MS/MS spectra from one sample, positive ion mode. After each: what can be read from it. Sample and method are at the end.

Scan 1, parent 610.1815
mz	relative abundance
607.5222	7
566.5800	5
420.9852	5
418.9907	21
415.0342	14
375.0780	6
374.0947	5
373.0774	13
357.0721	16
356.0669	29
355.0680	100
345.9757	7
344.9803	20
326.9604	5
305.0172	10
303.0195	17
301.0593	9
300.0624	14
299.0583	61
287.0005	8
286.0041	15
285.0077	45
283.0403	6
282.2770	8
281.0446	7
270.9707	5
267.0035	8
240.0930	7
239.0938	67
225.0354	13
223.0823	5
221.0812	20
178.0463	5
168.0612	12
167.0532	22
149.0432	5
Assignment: Likely siloxane background ion. This scan alone may not settle the call. (p = 0.93). tR 605 s.

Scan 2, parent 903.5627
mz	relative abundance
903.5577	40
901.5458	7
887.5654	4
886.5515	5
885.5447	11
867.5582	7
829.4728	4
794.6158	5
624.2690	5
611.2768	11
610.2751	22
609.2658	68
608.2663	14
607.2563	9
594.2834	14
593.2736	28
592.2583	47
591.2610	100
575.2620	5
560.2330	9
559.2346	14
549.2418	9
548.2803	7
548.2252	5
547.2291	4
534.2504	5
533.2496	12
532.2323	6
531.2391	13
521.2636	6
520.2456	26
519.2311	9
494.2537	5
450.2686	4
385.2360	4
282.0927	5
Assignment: Ion C55H75N4O7+, likely [M+H]+ of C55H74N4O7; structure open. (p = 0.85). tR 596 s.
Annotated peaks: 494.2537 C29H36NO6+; 521.2636 C30H37N2O6+; 532.2323 C31H34NO7+; 533.2496 C30H35N3O6+•; 548.2803 C36H38NO4+; 559.2346 C34H31N4O4+; 591.2610 C35H35N4O5+; 592.2583 C36H36N2O6+•; 593.2736 C35H37N4O5+; 594.2834 C37H40NO6+; 607.2563 C35H35N4O6+; 608.2663 C37H38NO7+; 610.2751 C35H38N4O6+•; 624.2690 C36H38N3O7+; 903.5577 precursor

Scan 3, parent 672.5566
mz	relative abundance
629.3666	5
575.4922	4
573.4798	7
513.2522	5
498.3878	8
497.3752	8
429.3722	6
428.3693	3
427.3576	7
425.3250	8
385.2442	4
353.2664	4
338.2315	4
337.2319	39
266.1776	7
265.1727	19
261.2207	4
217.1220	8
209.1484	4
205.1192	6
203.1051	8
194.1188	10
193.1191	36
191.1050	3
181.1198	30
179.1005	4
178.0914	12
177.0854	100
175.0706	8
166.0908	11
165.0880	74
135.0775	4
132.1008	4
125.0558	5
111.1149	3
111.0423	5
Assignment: Tentative composition C42H74NO5+. This scan alone may not settle the call. Some main peaks are unassigned, so the spectrum may be mixed. tR 575 s.

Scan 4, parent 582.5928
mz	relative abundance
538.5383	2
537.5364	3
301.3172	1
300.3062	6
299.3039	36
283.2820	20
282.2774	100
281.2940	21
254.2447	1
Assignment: Ion C36H76N3O2+, likely [M+NH4]+ of C36H72N2O2; structure open. (p = 0.70). tR 625 s.
Annotated peaks: 281.2940 C18H37N2+; 282.2774 C18H36NO+; 299.3039 C18H39N2O+
Ranked candidates for C36H72N2O2 [M+NH4]+: 48% N-[2-(hexadecanoylamino)ethyl]octadecanamide, CCCCCCCCCCCCCCCCCC(=O)NCCNC(=O)CCCCCCCCCCCCCCC; 52% something else

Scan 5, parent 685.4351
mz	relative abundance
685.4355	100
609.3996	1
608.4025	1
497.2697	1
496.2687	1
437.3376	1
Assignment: Tentative composition C42H63NaO4P+. This ion alone may not settle the call. tR 618 s.

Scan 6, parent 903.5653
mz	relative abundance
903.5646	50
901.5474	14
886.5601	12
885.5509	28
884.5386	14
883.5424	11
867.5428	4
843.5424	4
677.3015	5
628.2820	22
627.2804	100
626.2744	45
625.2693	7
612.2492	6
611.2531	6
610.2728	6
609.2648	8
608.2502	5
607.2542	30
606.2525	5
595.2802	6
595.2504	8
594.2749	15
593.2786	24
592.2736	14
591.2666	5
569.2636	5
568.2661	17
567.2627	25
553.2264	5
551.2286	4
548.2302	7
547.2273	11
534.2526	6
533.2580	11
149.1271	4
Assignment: Tentative composition C55H75N4O7+. Class: Tetrapyrroles and derivatives. This scan alone may not settle the call. (p = 0.77). tR 580 s.
Annotated peaks: 533.2580 C35H35NO4+•; 551.2286 C32H31N4O5+; 567.2627 C33H35N4O5+; 568.2661 C35H38NO6+; 569.2636 C34H37N2O6+; 593.2786 C37H39NO6+•; 594.2749 C36H38N2O6+•; 607.2542 C35H35N4O6+; 626.2744 C35H38N4O7+•; 627.2804 C35H39N4O7+; 843.5424 C53H71N4O5+ (loss of C2H4O2); 867.5428 C55H71N4O5+ (loss of 2 H2O); 885.5509 C55H73N4O6+ (loss of H2O); 886.5601 C55H74N4O6+•; 903.5646 precursor

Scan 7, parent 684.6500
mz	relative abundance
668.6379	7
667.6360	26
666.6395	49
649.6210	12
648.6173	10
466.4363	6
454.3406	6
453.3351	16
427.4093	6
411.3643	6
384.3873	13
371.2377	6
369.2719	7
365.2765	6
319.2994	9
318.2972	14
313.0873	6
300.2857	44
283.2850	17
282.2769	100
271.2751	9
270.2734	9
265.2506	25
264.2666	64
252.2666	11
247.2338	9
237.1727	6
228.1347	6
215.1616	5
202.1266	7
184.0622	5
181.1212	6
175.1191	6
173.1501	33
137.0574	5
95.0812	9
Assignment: Composition C42H86NO5+; not identified further. This scan alone may not settle the call. tR 559 s.

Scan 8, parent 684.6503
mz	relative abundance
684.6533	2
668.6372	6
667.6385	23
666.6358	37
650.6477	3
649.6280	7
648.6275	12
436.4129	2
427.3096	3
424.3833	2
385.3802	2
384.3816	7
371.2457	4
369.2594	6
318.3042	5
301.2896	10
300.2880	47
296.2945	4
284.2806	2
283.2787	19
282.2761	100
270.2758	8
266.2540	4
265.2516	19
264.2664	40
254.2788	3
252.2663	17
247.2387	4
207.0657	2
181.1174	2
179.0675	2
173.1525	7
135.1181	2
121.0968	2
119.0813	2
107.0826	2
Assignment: Composition C42H86NO5+; not identified further. This scan alone may not settle the call. tR 562 s.

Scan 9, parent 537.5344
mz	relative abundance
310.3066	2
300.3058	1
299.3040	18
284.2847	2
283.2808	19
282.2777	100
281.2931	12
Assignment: [M+H]+ of C34H68N2O2; a weak lead is N-[2-(hexadecanoylamino)ethyl]hexadecanamide, CCCCCCCCCCCCCCCC(=O)NCCNC(=O)CCCCCCCCCCCCCCC or something close to it. Class: Fatty Acyls. (p = 0.68). tR 626 s.
Annotated peaks: 282.2777 C18H36NO+; 299.3040 C18H39N2O+
Ranked candidates for C34H68N2O2 [M+H]+: 68% N-[2-(hexadecanoylamino)ethyl]hexadecanamide, CCCCCCCCCCCCCCCC(=O)NCCNC(=O)CCCCCCCCCCCCCCC; 32% something else

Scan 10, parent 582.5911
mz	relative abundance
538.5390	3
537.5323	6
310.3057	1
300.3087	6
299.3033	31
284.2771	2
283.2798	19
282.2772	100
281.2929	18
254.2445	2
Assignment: Tentative composition C36H76N3O2+. This scan alone may not settle the call. tR 627 s.

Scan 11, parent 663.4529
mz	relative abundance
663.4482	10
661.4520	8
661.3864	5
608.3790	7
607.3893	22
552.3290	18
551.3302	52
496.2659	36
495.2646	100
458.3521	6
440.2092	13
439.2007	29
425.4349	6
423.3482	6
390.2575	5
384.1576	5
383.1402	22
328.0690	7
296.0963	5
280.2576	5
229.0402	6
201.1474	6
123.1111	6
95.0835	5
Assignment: [M+H]+ of C42H63O4P, probably Tris(2,4-di-tert-butylphenyl)phosphate, CC(C)(C)c1ccc(OP(=O)(Oc2ccc(C(C)(C)C)cc2C(C)(C)C)Oc2ccc(C(C)(C)C)cc2C(C)(C)C)c(C(C)(C)C)c1. Class: Organic phosphoric acids and derivatives. (p = 0.81). tR 619 s.
Annotated peaks: 383.1402 C22H24O4P+; 439.2007 C26H32O4P+; 440.2092 C26H33O4P+•; 495.2646 C30H40O4P+; 551.3302 C34H48O4P+; 607.3893 C38H56O4P+ (loss of C4H8); 663.4482 precursor
Ranked candidates for C42H63O4P [M+H]+: 81% Tris(2,4-di-tert-butylphenyl)phosphate, CC(C)(C)c1ccc(OP(=O)(Oc2ccc(C(C)(C)C)cc2C(C)(C)C)Oc2ccc(C(C)(C)C)cc2C(C)(C)C)c(C(C)(C)C)c1; 19% something else

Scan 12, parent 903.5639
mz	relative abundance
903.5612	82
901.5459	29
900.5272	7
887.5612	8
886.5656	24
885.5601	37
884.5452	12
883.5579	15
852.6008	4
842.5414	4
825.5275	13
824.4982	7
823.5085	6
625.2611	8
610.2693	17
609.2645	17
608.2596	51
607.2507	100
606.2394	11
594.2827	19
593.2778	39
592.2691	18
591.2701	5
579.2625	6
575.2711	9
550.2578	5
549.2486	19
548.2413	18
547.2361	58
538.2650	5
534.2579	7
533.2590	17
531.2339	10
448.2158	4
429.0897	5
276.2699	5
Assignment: Tentative composition C55H75N4O7+. This scan alone may not settle the call. tR 572 s.

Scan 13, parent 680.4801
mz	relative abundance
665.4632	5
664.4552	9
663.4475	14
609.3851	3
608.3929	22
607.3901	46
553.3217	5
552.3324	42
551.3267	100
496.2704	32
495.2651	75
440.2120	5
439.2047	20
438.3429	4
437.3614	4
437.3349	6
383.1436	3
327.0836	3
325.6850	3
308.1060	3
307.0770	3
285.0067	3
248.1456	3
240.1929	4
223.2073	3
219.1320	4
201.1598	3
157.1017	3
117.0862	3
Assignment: [M+NH4]+ of C42H63O4P, probably Tris(2,4-di-tert-butylphenyl)phosphate, CC(C)(C)c1ccc(OP(=O)(Oc2ccc(C(C)(C)C)cc2C(C)(C)C)Oc2ccc(C(C)(C)C)cc2C(C)(C)C)c(C(C)(C)C)c1. Class: Organic phosphoric acids and derivatives. (p = 0.79). tR 618 s.
Annotated peaks: 439.2047 C26H32O4P+; 495.2651 C30H40O4P+; 551.3267 C34H48O4P+; 607.3901 C38H56O4P+ (loss of C4H11N)
Ranked candidates for C42H63O4P [M+NH4]+: 79% Tris(2,4-di-tert-butylphenyl)phosphate, CC(C)(C)c1ccc(OP(=O)(Oc2ccc(C(C)(C)C)cc2C(C)(C)C)Oc2ccc(C(C)(C)C)cc2C(C)(C)C)c(C(C)(C)C)c1; 21% something else

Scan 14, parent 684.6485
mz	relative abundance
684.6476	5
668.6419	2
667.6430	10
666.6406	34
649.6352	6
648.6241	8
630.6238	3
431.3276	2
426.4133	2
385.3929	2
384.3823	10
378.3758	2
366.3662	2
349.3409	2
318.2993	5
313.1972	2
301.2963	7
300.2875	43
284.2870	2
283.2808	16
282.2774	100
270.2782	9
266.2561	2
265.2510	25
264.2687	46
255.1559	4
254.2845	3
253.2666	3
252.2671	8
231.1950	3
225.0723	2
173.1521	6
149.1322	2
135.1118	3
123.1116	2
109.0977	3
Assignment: Composition C42H86NO5+; not identified further. tR 563 s.

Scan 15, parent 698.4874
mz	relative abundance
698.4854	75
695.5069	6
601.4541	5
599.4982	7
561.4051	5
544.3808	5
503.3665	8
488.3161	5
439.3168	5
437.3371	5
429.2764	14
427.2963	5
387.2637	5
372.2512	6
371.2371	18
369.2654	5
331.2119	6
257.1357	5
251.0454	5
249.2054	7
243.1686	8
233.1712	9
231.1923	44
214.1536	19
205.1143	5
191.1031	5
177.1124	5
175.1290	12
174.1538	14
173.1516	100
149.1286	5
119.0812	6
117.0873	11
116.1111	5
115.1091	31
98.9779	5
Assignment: By mass alone: 149.1286 C6H17N2O2+, 119.0812 C4H11N2O2+. Formula: undetermined. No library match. tR 559 s.

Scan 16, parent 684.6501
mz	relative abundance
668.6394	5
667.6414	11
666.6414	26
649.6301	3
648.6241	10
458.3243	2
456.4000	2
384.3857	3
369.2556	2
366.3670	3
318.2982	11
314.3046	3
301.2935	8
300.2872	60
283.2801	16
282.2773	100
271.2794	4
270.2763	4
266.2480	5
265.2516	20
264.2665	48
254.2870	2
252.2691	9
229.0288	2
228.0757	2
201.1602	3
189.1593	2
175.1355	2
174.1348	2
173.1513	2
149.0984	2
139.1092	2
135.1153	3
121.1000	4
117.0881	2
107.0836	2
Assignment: Composition C42H86NO5+; not identified further. This scan alone may not settle the call. tR 564 s.

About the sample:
Source: Atta texana
MS platform: maXis
Material: fungus garden
Extract: dichloromethane-methanol (2:1)
Setting: fungus garden layer B
Method: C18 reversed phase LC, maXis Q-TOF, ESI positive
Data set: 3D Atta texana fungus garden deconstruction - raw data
